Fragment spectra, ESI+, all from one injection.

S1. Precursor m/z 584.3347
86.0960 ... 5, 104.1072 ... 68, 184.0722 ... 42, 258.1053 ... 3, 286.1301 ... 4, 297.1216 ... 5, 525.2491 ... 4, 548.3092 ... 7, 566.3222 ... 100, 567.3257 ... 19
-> C30H51NO8P+; most likely C30H50NO8P as [M+H]+. No structure assigned. Likely class: Glycerophospholipids. Confidence 0.91.
Annotated peaks: 86.0960 = C5H12N+ | 104.1072 = C5H14NO+ | 184.0722 = C5H15NO4P+ | 566.3222 = C30H49NO7P+ loss of H2O

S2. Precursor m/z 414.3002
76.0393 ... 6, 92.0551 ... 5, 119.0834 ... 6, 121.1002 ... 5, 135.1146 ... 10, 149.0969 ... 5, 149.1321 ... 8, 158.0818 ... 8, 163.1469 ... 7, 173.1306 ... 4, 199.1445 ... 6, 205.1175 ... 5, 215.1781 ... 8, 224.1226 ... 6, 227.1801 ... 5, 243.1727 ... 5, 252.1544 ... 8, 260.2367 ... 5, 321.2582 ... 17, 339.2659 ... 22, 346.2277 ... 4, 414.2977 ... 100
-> Ion formula C26H40NO3+; adduct and structure open.

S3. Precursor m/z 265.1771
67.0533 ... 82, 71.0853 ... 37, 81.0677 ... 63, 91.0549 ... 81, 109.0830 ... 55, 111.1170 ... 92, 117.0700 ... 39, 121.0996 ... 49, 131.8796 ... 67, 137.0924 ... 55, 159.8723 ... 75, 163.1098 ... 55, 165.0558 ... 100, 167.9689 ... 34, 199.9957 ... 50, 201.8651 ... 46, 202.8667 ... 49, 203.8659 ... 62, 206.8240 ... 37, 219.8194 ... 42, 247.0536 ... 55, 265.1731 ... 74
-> Small ions: 111.1170 C8H15+, 71.0853 C5H11+.

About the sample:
Source: Homo sapiens
Instrument: 6545 Q-TOF LC/MS
Study: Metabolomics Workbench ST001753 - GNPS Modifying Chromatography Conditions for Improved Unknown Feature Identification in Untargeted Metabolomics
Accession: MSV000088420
